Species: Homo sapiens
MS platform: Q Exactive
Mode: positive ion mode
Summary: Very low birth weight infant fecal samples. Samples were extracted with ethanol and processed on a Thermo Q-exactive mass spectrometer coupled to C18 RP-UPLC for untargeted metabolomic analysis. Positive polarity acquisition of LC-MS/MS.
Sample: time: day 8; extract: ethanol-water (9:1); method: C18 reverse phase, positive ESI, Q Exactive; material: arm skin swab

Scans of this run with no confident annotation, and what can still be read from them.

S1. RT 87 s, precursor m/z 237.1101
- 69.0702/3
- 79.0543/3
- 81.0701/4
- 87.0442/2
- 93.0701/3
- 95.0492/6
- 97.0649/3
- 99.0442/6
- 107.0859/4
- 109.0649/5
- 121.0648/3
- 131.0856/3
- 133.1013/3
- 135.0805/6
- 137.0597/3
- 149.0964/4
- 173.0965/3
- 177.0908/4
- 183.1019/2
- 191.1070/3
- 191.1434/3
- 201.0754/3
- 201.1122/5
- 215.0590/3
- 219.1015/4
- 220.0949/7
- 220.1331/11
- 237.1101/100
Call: Ion C11H18NaO4+, likely [M+Na]+ of C11H18O4; structure open. This scan alone may not settle the call. (p = 0.80).
Assigned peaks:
  m/z 69.0702 C5H9+
  m/z 79.0543 C6H7+
  m/z 81.0701 C6H9+
  m/z 87.0442 C4H7O2+
  m/z 93.0701 C7H9+
  m/z 95.0492 C6H7O+
  m/z 97.0649 C6H9O+
  m/z 99.0442 C5H7O2+
  m/z 107.0859 C8H11+
  m/z 109.0649 C7H9O+
  m/z 121.0648 C8H9O+
  m/z 131.0856 C10H11+
  m/z 133.1013 C10H13+
  m/z 137.0597 C8H9O2+
  m/z 149.0964 C10H13O+
  m/z 177.0908 C11H13O2+
  m/z 183.1019 C10H15O3+
  m/z 201.1122 C10H17O4+
  m/z 237.1101 precursor

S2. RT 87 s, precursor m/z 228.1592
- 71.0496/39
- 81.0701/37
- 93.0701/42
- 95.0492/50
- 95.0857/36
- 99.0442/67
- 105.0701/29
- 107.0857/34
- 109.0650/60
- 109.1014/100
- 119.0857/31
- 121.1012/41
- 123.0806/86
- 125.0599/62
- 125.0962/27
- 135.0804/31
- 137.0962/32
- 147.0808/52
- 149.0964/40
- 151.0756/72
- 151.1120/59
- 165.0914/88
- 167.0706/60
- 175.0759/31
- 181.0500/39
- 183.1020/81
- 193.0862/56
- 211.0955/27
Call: Ion C12H22NO3+, likely [M+NH4]+ of C12H18O3; structure open. (p = 0.77).
Assigned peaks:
  m/z 71.0496 C4H7O+
  m/z 81.0701 C6H9+
  m/z 93.0701 C7H9+
  m/z 95.0492 C6H7O+
  m/z 95.0857 C7H11+
  m/z 99.0442 C5H7O2+
  m/z 105.0701 C8H9+
  m/z 107.0857 C8H11+
  m/z 109.0650 C7H9O+
  m/z 109.1014 C8H13+
  m/z 119.0857 C9H11+
  m/z 125.0599 C7H9O2+
  m/z 137.0962 C9H13O+
  m/z 147.0808 C10H11O+
  m/z 149.0964 C10H13O+
  m/z 151.0756 C9H11O2+
  m/z 151.1120 C10H15O+
  m/z 165.0914 C10H13O2+
  m/z 183.1020 C10H15O3+

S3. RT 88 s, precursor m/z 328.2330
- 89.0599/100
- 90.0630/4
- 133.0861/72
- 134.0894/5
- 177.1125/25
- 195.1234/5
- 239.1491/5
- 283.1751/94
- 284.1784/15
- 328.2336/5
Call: Tentatively CCOCCOCCOCCOCCOCCOCCO (C14H30O7, [M+NH4]+). (p = 0.63).
Possible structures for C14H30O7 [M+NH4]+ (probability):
  CCOCCOCCOCCOCCOCCOCCO 0.63
  something else 0.37
Assigned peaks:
  m/z 89.0599 C4H9O2+
  m/z 133.0861 C6H13O3+
  m/z 177.1125 C8H17O4+
  m/z 195.1234 C8H19O5+
  m/z 239.1491 C10H23O6+
  m/z 283.1751 C12H27O7+
  m/z 328.2336 precursor

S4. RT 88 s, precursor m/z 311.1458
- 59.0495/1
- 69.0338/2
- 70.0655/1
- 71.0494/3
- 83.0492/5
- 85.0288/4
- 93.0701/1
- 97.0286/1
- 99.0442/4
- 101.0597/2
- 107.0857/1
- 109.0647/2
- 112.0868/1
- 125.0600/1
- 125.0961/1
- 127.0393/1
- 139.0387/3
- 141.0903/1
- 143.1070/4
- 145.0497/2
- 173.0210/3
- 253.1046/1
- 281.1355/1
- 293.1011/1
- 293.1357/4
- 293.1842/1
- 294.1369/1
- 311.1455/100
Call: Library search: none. Formula candidates: C11H23N2O8+ (score 0.70, explains 84%). Top candidate: [M+H]+ of C11H22N2O8. Assuming C11H23N2O8+: fragment formulas: 293.1357 C11H21N2O7+, 281.1355 C10H21N2O7+, 253.1046 C8H17N2O7+, 145.0497 C6H9O4+, 143.1070 C8H15O2+, 141.0903 C8H13O2+, 139.0387 C7H7O3+, 127.0393 C6H7O3+, 125.0600 C7H9O2+, 109.0647 C7H9O+, 107.0857 C8H11+, 101.0597 C5H9O2+, 99.0442 C5H7O2+, 97.0286 C5H5O2+, 93.0701 C7H9+, 85.0288 C4H5O2+, 83.0492 C5H7O+, 71.0494 C4H7O+, 70.0655 C4H8N+, 69.0338 C4H5O+, 59.0495 C3H7O+. Mass differences fit H2O to 293.1357, CH2O to 281.1355.

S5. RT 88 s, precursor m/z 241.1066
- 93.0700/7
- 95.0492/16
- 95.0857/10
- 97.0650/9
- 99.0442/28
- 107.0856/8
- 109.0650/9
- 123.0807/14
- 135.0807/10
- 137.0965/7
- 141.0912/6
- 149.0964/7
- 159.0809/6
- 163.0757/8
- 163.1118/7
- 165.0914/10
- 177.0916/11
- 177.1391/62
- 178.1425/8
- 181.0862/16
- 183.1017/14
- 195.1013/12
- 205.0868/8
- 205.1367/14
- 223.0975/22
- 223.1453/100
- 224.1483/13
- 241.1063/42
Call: The ion is C12H17O5+. This scan alone may not settle the call.

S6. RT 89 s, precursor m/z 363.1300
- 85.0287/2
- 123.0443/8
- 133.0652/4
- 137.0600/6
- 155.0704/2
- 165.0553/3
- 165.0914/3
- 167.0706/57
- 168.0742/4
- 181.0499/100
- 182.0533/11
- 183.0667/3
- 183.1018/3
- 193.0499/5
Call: Ion C15H23O10+, likely [M+H]+ of C15H22O10; structure open. (p = 0.83).
Possible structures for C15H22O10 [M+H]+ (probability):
  2,3,4,5,6-pentahydroxyhexyl 4-hydroxy-3,5-dimethoxybenzoate, COc1cc(C(=O)OCC(O)C(O)C(O)C(O)CO)cc(OC)c1O 0.49
  COc1cc(C(=O)C(O)C(O)C(O)C(O)C(O)CO)cc(OC)c1O (in silico) 0.04
  something else 0.47
Assigned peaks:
  m/z 123.0443 C7H7O2+
  m/z 137.0600 C8H9O2+
  m/z 167.0706 C9H11O3+
  m/z 181.0499 C9H9O4+
  m/z 193.0499 C10H9O4+

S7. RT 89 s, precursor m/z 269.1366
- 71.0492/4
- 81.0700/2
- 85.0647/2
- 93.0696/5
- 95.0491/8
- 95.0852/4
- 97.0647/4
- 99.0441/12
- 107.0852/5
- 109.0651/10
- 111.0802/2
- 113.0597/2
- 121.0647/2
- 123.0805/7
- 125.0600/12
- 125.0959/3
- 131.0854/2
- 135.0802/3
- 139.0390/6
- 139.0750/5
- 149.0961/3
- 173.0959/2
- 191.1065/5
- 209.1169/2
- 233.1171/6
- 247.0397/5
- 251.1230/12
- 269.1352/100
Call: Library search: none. No formula scored well. Mass differences fit C2H4O2 to 209.1169. Low-mass fragments fit 131.0854 C10H11+, 107.0852 C8H11+, 95.0852 C7H11+, 93.0696 C7H9+, 81.0700 C6H9+.

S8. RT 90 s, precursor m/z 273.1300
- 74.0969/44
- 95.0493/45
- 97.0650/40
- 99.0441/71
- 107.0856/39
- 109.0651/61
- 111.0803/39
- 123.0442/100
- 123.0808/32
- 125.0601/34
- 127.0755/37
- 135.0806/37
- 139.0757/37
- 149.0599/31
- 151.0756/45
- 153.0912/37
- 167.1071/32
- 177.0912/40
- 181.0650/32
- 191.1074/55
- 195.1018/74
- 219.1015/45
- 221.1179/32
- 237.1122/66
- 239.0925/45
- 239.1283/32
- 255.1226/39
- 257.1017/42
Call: Ion formula probably C11H22NaO6+. This ion alone may not settle the call. (p = 0.90).
Assigned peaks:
  m/z 95.0493 C6H7O+
  m/z 97.0650 C6H9O+
  m/z 99.0441 C5H7O2+
  m/z 107.0856 C8H11+
  m/z 109.0651 C7H9O+
  m/z 111.0803 C7H11O+
  m/z 123.0442 C7H7O2+
  m/z 125.0601 C7H9O2+
  m/z 127.0755 C7H11O2+
  m/z 139.0757 C8H11O2+
  m/z 149.0599 C9H9O2+
  m/z 151.0756 C9H11O2+
  m/z 153.0912 C9H13O2+
  m/z 167.1071 C10H15O2+
  m/z 177.0912 C11H13O2+
  m/z 195.1018 C11H15O3+
  m/z 257.1017 C10H18NaO6+

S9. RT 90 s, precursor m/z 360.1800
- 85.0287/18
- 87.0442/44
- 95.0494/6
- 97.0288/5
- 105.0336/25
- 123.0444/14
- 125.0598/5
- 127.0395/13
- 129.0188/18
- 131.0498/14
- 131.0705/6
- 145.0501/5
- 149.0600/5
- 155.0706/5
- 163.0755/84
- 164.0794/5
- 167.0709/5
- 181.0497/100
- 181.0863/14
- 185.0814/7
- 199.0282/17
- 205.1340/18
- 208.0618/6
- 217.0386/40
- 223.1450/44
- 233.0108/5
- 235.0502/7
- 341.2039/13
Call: Ion formula probably C20H26NO5+. (p = 0.56).
Possible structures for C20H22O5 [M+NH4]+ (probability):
  Di(propylene glycol) dibenzoate, CC(COCC(C)OC(=O)c1ccccc1)OC(=O)c1ccccc1 0.20
  something else 0.80
Assigned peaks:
  m/z 85.0287 C4H5O2+
  m/z 87.0442 C4H7O2+
  m/z 95.0494 C6H7O+
  m/z 97.0288 C5H5O2+
  m/z 105.0336 C7H5O+
  m/z 123.0444 C7H7O2+
  m/z 125.0598 C7H9O2+
  m/z 127.0395 C6H7O3+
  m/z 129.0188 C5H5O4+
  m/z 131.0498 C9H7O+
  m/z 131.0705 C6H11O3+
  m/z 145.0501 C6H9O4+
  m/z 149.0600 C9H9O2+
  m/z 155.0706 C8H11O3+
  m/z 163.0755 C10H11O2+
  m/z 167.0709 C9H11O3+
  m/z 181.0497 C9H9O4+
  m/z 181.0863 C10H13O3+
  m/z 185.0814 C9H13O4+
  m/z 208.0618 C10H10NO4+
  m/z 217.0386 C11H7NO4+•

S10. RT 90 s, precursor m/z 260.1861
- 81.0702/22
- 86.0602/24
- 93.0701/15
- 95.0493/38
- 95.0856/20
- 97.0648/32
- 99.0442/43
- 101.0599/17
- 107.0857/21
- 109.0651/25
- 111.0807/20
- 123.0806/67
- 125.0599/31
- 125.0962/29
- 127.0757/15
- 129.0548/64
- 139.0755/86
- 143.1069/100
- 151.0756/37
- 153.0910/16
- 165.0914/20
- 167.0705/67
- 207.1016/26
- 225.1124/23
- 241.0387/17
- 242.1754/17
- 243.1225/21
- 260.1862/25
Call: The ion is C13H26NO4+. This scan alone may not settle the call. (p = 0.95).
Assigned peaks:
  m/z 81.0702 C6H9+
  m/z 93.0701 C7H9+
  m/z 95.0493 C6H7O+
  m/z 95.0856 C7H11+
  m/z 97.0648 C6H9O+
  m/z 99.0442 C5H7O2+
  m/z 101.0599 C5H9O2+
  m/z 107.0857 C8H11+
  m/z 109.0651 C7H9O+
  m/z 111.0807 C7H11O+
  m/z 125.0599 C7H9O2+
  m/z 127.0757 C7H11O2+
  m/z 129.0548 C6H9O3+
  m/z 139.0755 C8H11O2+
  m/z 143.1069 C8H15O2+
  m/z 165.0914 C10H13O2+
  m/z 242.1754 C13H24NO3+
  m/z 260.1862 precursor

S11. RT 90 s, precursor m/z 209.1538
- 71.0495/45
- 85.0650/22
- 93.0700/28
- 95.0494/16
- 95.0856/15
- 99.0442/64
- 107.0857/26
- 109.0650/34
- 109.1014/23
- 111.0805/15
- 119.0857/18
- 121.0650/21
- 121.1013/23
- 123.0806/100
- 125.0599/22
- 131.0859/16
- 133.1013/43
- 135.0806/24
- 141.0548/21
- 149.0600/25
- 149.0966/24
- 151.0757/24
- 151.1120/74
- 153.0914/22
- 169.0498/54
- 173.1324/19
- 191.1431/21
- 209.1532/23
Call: Ion C13H21O2+, likely [M+H]+ of C13H20O2; structure open. (p = 0.77).
Possible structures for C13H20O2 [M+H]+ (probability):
  CC(=O)C=CC12OC1(C)CCCC2(C)C 0.12
  3,5,5-trimethyl-4-(3-oxobutyl)cyclohex-2-en-1-one, CC(=O)CCC1C(C)=CC(=O)CC1(C)C 0.09
  something else 0.79
Assigned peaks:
  m/z 71.0495 C4H7O+
  m/z 85.0650 C5H9O+
  m/z 93.0700 C7H9+
  m/z 95.0494 C6H7O+
  m/z 95.0856 C7H11+
  m/z 99.0442 C5H7O2+
  m/z 107.0857 C8H11+
  m/z 109.0650 C7H9O+
  m/z 109.1014 C8H13+
  m/z 111.0805 C7H11O+
  m/z 119.0857 C9H11+
  m/z 121.0650 C8H9O+
  m/z 125.0599 C7H9O2+
  m/z 131.0859 C10H11+
  m/z 133.1013 C10H13+
  m/z 149.0966 C10H13O+
  m/z 151.0757 C9H11O2+
  m/z 151.1120 C10H15O+
  m/z 153.0914 C9H13O2+
  m/z 173.1324 C13H17+
  m/z 191.1431 C13H19O+
  m/z 209.1532 precursor

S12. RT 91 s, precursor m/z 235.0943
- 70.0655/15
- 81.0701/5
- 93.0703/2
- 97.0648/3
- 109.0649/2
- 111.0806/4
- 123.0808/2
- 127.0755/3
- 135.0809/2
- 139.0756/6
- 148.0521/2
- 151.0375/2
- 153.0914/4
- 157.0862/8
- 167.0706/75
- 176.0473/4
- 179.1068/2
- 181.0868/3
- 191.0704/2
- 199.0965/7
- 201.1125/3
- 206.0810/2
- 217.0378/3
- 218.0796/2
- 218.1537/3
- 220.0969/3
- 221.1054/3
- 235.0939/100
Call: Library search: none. No formula scored well. Low-mass fragments fit 81.0701 C6H9+, 70.0655 C4H8N+. Possible markers: 70.0655 (proline immonium).

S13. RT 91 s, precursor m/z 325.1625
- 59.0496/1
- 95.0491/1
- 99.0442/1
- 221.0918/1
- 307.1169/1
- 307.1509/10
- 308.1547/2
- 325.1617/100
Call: Ion C15H26NaO6+, likely [M+Na]+ of C15H26O6; structure open. (p = 0.84).
Assigned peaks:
  m/z 59.0496 C3H7O+
  m/z 95.0491 C6H7O+
  m/z 99.0442 C5H7O2+
  m/z 307.1509 C15H24NaO5+
  m/z 325.1617 precursor

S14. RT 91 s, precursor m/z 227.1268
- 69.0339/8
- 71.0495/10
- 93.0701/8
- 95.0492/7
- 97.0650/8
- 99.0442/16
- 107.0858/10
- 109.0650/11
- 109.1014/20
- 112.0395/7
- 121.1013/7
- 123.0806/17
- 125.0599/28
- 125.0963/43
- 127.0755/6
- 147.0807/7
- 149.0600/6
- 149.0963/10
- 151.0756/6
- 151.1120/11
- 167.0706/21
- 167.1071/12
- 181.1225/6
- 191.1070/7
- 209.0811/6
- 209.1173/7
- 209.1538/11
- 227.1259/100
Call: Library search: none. Formula candidates: C12H19O4+ (score 0.84, explains 92%). Assuming C12H19O4+: assigned ions: 209.1173 C12H17O3+, 191.1070 C12H15O2+, 181.1225 C11H17O2+, 167.1071 C10H15O2+, 167.0706 C9H11O3+, 151.1120 C10H15O+, 151.0756 C9H11O2+, 149.0963 C10H13O+, 149.0600 C9H9O2+, 147.0807 C10H11O+, 127.0755 C7H11O2+, 125.0599 C7H9O2+, 109.1014 C8H13+, 109.0650 C7H9O+, 107.0858 C8H11+, 99.0442 C5H7O2+, 97.0650 C6H9O+, 95.0492 C6H7O+, 93.0701 C7H9+, 71.0495 C4H7O+, 69.0339 C4H5O+. Mass differences fit H2O to 209.1173, 2 H2O to 191.1070, CH2O2 to 181.1225.

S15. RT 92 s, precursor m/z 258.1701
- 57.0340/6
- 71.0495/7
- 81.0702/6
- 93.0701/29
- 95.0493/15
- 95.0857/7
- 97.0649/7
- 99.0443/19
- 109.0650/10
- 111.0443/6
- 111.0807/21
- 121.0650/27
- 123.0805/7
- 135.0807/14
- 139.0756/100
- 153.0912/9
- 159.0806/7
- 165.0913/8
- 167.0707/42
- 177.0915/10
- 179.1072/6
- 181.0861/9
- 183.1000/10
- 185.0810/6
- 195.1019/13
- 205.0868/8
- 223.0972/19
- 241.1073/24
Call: Ion C13H24NO4+, likely [M+NH4]+ of C13H20O4; structure open. (p = 0.86).
Assigned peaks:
  m/z 57.0340 C3H5O+
  m/z 71.0495 C4H7O+
  m/z 81.0702 C6H9+
  m/z 93.0701 C7H9+
  m/z 95.0493 C6H7O+
  m/z 95.0857 C7H11+
  m/z 97.0649 C6H9O+
  m/z 99.0443 C5H7O2+
  m/z 109.0650 C7H9O+
  m/z 111.0443 C6H7O2+
  m/z 111.0807 C7H11O+
  m/z 121.0650 C8H9O+
  m/z 139.0756 C8H11O2+
  m/z 153.0912 C9H13O2+
  m/z 159.0806 C11H11O+
  m/z 165.0913 C10H13O2+
  m/z 177.0915 C11H13O2+
  m/z 179.1072 C11H15O2+
  m/z 181.0861 C10H13O3+
  m/z 185.0810 C9H13O4+
  m/z 195.1019 C11H15O3+

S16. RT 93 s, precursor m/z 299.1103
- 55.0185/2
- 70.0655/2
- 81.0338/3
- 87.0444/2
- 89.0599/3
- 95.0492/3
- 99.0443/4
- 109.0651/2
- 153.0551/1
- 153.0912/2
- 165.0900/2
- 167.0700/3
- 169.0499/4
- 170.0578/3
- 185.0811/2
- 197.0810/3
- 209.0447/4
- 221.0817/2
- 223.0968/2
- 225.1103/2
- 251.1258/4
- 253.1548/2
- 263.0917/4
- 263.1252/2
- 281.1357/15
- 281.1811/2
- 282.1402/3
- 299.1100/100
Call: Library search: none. No formula scored well. Mass differences fit C2H2O3 to 225.1103. Low-mass fragments fit 89.0599 C4H9O2+, 87.0444 C4H7O2+, 70.0655 C4H8N+, 55.0185 C3H3O+. Possible markers: 89.0599 (polyethylene glycol unit).

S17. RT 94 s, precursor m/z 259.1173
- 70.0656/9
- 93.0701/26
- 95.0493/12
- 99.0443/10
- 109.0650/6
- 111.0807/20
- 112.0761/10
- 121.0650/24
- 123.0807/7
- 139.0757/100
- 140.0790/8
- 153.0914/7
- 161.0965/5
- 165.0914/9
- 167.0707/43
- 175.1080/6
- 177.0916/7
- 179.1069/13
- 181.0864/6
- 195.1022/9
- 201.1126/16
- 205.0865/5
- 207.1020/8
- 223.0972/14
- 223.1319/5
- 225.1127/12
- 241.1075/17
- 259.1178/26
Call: Ion formula probably C12H19O6+. (p = 0.77).
Assigned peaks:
  m/z 93.0701 C7H9+
  m/z 95.0493 C6H7O+
  m/z 99.0443 C5H7O2+
  m/z 109.0650 C7H9O+
  m/z 111.0807 C7H11O+
  m/z 121.0650 C8H9O+
  m/z 139.0757 C8H11O2+
  m/z 153.0914 C9H13O2+
  m/z 161.0965 C11H13O+
  m/z 165.0914 C10H13O2+
  m/z 167.0707 C9H11O3+
  m/z 177.0916 C11H13O2+
  m/z 179.1069 C11H15O2+
  m/z 181.0864 C10H13O3+
  m/z 195.1022 C11H15O3+
  m/z 201.1126 C10H17O4+
  m/z 205.0865 C12H13O3+
  m/z 223.0972 C12H15O4+
  m/z 241.1075 C12H17O5+
  m/z 259.1178 precursor

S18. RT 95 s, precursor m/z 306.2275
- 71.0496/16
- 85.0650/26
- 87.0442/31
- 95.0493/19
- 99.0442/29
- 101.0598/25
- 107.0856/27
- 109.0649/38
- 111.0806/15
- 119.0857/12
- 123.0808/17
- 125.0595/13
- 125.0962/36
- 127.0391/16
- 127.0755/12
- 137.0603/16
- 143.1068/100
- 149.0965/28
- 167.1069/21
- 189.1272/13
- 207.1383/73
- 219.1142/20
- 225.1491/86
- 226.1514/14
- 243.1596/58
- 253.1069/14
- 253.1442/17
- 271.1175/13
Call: Ion C15H32NO5+, likely [M+NH4]+ of C15H28O5; structure open. (p = 0.74).
Assigned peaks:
  m/z 71.0496 C4H7O+
  m/z 85.0650 C5H9O+
  m/z 87.0442 C4H7O2+
  m/z 95.0493 C6H7O+
  m/z 99.0442 C5H7O2+
  m/z 101.0598 C5H9O2+
  m/z 107.0856 C8H11+
  m/z 109.0649 C7H9O+
  m/z 111.0806 C7H11O+
  m/z 119.0857 C9H11+
  m/z 125.0595 C7H9O2+
  m/z 127.0391 C6H7O3+
  m/z 127.0755 C7H11O2+
  m/z 137.0603 C8H9O2+
  m/z 143.1068 C8H15O2+
  m/z 149.0965 C10H13O+
  m/z 167.1069 C10H15O2+
  m/z 189.1272 C13H17O+
  m/z 207.1383 C13H19O2+
  m/z 225.1491 C13H21O3+
  m/z 243.1596 C13H23O4+

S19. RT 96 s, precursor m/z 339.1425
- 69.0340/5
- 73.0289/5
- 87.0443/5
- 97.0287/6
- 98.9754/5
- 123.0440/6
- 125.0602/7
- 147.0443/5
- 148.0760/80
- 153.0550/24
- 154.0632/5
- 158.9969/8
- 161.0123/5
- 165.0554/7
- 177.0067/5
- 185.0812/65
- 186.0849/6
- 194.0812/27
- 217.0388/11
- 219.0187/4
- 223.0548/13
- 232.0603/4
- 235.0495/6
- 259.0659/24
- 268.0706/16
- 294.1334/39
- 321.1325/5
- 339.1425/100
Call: Ion formula probably C15H24NaO7+. This scan alone may not settle the call.
